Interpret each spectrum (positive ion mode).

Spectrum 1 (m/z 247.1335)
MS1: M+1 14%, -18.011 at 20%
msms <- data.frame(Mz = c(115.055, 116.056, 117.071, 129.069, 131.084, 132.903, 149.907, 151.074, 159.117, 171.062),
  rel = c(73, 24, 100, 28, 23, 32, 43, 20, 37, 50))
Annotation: Tentative composition C15H19O3+. Observed at 335 s. Energy setting: 15.

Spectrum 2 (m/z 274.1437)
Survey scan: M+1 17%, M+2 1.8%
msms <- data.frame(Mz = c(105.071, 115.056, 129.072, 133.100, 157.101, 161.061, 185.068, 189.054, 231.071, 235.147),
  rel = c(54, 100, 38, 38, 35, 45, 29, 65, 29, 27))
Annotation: Composition C16H20NO3+; not identified further. Much of the strong signal is not assigned to this ion. Observed at 378 s. Energy setting: 15.

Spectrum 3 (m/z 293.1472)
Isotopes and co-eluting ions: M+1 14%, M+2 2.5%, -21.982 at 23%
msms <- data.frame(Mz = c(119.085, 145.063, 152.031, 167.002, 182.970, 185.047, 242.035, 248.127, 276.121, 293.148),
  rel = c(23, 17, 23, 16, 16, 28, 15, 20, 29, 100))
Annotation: Composition C13H22N2NaO4+; not identified further. A better scan would help confirm this. Estimated probability 0.92. Observed at 348 s. Energy setting: 15.
Fragment ions: 119.085: C9H11+; 145.063: C8H10NaO+; 152.031: C5H7NNaO3+; 248.127: C12H19NNaO3+ loss of CH3NO; 276.121: C13H19NNaO4+ loss of NH3; 293.148: precursor

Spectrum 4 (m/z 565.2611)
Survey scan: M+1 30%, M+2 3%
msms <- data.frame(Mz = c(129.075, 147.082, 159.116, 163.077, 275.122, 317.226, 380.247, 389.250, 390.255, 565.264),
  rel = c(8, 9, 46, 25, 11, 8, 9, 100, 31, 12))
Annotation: Composition C27H42NaO11+; not identified further. A better scan would help confirm this. Observed at 354 s. Energy setting: 15.

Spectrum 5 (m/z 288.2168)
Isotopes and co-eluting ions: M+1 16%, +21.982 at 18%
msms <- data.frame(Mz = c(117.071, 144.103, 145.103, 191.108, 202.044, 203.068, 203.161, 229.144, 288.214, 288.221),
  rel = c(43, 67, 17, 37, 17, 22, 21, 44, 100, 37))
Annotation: Tentative composition C15H30NO4+. Observed at 360 s. Energy setting: 15.

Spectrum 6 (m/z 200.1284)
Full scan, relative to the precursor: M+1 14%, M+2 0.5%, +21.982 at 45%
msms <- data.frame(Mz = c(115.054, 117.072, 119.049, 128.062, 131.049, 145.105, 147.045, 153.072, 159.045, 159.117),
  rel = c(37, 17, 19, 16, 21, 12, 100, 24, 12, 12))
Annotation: Tentative composition C10H18NO3+. Much of the strong signal is not assigned to this ion. Observed at 353 s. Energy setting: 15.

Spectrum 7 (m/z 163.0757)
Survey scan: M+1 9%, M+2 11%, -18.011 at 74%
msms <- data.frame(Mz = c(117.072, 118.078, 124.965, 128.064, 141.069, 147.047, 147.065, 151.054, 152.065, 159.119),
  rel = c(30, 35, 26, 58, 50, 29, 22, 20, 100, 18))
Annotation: Composition C10H11O2+; not identified further. A better scan would help confirm this. Much of the strong signal is not assigned to this ion. Observed at 375 s. Energy setting: 15.

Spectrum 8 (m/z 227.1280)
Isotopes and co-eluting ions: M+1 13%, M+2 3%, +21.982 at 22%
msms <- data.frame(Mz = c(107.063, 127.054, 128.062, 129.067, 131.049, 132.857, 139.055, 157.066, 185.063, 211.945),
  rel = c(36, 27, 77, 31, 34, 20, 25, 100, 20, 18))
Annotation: Tentative composition C12H19O4+. May be an in-source fragment. Much of the strong signal is not assigned to this ion. Observed at 323 s. Energy setting: 15.

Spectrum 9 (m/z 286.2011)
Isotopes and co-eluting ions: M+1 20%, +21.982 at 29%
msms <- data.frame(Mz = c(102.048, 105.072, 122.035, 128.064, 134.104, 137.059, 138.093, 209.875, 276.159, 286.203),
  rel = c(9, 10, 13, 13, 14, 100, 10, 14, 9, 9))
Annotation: Tentative composition C15H28NO4+. A better scan would help confirm this. Estimated probability 0.80. Observed at 346 s. Energy setting: 15.
Fragment ions: 137.059: C8H9O2+; 138.093: C8H12NO+; 286.203: precursor

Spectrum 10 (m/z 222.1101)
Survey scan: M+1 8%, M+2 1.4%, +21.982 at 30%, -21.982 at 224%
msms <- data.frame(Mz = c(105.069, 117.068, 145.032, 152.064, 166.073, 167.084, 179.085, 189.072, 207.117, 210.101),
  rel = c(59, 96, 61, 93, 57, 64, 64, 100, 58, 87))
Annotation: Tentative composition C10H17NNaO3+. Another ion of the same compound would help confirm this. Much of the strong signal is not assigned to this ion. Observed at 355 s. Energy setting: 15.

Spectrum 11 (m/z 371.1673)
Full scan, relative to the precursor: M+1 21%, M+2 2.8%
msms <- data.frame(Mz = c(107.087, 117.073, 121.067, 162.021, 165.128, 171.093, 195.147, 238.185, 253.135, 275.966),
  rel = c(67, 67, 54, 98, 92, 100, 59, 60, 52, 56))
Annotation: Composition C16H28NaO8+; not identified further. A better scan would help confirm this. Much of the strong signal is not assigned to this ion. Observed at 350 s. Energy setting: 15.

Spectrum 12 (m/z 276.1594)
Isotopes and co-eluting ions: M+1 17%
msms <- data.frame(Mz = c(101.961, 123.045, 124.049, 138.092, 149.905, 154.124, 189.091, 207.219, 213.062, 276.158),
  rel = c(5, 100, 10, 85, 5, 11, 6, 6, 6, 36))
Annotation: Ion C16H22NO3+, likely [M+H]+ of C16H21NO3; structure open. A better scan would help confirm this. Estimated probability 0.74. Observed at 348 s. Energy setting: 15.
Fragment ions: 123.045: C7H7O2+; 138.092: C8H12NO+; 154.124: C9H16NO+; 189.091: C12H13O2+ loss of C4H9NO; 276.158: precursor

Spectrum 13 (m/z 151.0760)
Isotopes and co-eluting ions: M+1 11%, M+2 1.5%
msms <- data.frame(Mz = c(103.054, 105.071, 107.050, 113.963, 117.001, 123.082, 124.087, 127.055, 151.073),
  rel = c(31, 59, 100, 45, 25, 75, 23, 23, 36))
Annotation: Ion C9H11O2+, likely [M+H]+ of C9H10O2; structure open. A better scan would help confirm this. Estimated probability 0.87. Observed at 332 s. Energy setting: 15.
Fragment ions: 103.054: C8H7+ loss of CH4O2; 107.050: C7H7O+ loss of C2H4O; 123.082: C8H11O+ loss of CO

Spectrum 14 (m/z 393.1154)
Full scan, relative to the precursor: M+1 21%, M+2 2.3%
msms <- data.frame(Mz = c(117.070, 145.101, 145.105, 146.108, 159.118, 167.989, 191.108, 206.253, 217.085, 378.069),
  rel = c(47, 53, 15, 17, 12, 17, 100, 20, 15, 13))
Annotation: Precursor loses C6H8O6 to 217.085. Fragments with one fitting formula: 159.118 C12H15+, 117.070 C9H9+. No formula scored well. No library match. Observed at 340 s. Energy setting: 15.

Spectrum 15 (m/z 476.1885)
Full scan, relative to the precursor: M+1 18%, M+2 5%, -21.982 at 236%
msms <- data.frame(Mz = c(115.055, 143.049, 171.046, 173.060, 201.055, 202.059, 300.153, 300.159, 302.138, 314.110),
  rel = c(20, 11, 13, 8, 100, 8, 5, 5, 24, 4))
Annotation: Ion C22H31NNaO9+, likely [M+Na]+ of C22H31NO9; structure open. Another ion of the same compound would help confirm this. Estimated probability 0.88. Observed at 367 s. Energy setting: 15.
Fragment ions: 115.055: C9H7+; 143.049: C10H7O+; 173.060: C11H9O2+; 201.055: C12H9O3+

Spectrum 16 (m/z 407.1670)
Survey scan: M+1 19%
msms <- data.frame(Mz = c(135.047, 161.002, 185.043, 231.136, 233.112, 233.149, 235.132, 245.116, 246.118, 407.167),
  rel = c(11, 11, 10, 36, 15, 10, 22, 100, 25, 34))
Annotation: Tentative composition C19H28NaO8+. Estimated probability 0.54. Observed at 344 s. Energy setting: 15.
Fragment ions: 185.043: C6H10NaO5+; 231.136: C13H20NaO2+; 245.116: C13H18NaO3+; 407.167: precursor

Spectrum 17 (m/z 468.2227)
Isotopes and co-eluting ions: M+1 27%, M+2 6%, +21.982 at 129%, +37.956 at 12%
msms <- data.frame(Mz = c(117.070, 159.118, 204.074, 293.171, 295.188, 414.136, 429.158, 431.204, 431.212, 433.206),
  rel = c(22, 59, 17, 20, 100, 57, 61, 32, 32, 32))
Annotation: Tentative composition C23H34NO9+. A better scan would help confirm this. Observed at 371 s. Energy setting: 15.

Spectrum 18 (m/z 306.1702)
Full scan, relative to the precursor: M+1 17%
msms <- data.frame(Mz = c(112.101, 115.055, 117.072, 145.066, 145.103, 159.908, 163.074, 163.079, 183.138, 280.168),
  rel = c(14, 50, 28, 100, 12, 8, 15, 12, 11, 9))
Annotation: Tentative composition C17H24NO4+. Estimated probability 0.87. Observed at 351 s. Energy setting: 15.
Fragment ions: 115.055: C9H7+; 145.066: C10H9O+; 145.103: C11H13+; 163.074: C10H11O2+; 183.138: C11H19O2+

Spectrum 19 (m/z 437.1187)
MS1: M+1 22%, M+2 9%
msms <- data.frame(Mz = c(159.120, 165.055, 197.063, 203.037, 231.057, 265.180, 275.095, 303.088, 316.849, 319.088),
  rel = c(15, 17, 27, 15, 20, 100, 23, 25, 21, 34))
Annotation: Candidate ion formulas, none certain: C20H25N2O5S2+ (score 0.08, explains 71%). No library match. Observed at 337 s. Energy setting: 15.

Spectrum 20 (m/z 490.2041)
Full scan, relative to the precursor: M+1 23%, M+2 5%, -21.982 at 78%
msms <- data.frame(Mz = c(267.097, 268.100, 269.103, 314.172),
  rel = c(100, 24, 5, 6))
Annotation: Ion C23H33NNaO9+, likely [M+Na]+ of C23H33NO9; structure open. Another ion of the same compound would help confirm this. Estimated probability 0.82. Observed at 370 s. Energy setting: 15.
Fragment ions: 314.172: C17H25NNaO3+

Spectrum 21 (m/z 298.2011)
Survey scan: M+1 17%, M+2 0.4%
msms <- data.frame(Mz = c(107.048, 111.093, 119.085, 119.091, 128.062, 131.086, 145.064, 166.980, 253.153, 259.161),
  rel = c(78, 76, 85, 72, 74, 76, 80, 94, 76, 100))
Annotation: Tentative composition C16H28NO4+. Much of the strong signal is not assigned to this ion. Observed at 363 s. Energy setting: 15.

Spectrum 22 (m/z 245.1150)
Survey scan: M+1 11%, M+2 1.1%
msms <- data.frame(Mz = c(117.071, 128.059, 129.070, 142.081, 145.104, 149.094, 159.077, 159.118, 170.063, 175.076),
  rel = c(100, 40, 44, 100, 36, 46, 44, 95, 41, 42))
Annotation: Fragments with one fitting formula: 159.118 C12H15+, 117.071 C9H9+. No formula scored well. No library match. Observed at 357 s. Energy setting: 15.

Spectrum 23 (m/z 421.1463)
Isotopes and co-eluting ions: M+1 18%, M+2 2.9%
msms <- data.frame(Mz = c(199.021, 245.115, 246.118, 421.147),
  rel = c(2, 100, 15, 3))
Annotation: Ion C19H26NaO9+, likely [M+Na]+ of C19H26O9; structure open. Estimated probability 0.80. Observed at 356 s. Energy setting: 15.
Fragment ions: 245.115: C13H18NaO3+; 421.147: precursor

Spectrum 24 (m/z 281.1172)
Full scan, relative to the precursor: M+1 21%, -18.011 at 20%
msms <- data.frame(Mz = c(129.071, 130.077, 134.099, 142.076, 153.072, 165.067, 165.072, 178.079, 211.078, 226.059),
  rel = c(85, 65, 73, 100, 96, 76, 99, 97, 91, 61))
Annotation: Tentative composition C18H17O3+. Much of the strong signal is not assigned to this ion. Observed at 341 s. Energy setting: 15.

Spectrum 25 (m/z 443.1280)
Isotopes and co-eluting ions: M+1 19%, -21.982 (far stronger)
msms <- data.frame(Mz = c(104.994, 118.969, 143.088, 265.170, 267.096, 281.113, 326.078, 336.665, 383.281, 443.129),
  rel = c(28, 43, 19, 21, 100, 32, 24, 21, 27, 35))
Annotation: Precursor loses C6H8O6 to 267.096. No formula scored well. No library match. Observed at 338 s. Energy setting: 15.

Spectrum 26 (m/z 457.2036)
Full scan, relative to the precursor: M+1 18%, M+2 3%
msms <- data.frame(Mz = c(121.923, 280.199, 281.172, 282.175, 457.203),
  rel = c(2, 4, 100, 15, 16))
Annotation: Reads as metal adduct ion. Estimated probability 0.64. Observed at 377 s. Energy setting: 15.

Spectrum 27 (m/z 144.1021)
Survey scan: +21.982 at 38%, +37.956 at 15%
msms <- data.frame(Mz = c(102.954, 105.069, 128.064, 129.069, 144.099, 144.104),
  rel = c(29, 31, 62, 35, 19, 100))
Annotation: Tentative composition C7H14NO2+. Much of the strong signal is not assigned to this ion. Observed at 321 s. Energy setting: 15.

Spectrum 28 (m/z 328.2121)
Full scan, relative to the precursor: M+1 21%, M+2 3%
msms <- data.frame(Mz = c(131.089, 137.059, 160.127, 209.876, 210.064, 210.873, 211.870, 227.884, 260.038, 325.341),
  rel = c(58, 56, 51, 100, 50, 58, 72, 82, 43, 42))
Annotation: Tentative composition C17H30NO5+. Another ion of the same compound would help confirm this. Much of the strong signal is not assigned to this ion. Observed at 347 s. Energy setting: 15.

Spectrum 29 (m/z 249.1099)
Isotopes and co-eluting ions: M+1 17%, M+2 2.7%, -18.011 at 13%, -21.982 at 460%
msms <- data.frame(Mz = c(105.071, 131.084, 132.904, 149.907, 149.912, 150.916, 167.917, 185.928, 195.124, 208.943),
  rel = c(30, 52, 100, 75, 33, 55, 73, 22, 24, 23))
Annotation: Fragments with one fitting formula: 105.071 C8H9+. No formula scored well. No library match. Observed at 325 s. Energy setting: 15.

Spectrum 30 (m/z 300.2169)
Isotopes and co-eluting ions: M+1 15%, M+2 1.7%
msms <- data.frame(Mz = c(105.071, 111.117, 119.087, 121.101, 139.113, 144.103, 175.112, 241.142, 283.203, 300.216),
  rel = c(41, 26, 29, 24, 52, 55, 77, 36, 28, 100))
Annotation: Tentative composition C16H30NO4+. A better scan would help confirm this. Estimated probability 0.82. Observed at 377 s. Energy setting: 15.
Fragment ions: 105.071: C8H9+; 111.117: C8H15+; 121.101: C9H13+; 139.113: C9H15O+; 144.103: C7H14NO2+; 241.142: C13H21O4+ loss of C3H9N; 300.216: precursor

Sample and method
Instrument: Waters SYNAPT G2-S
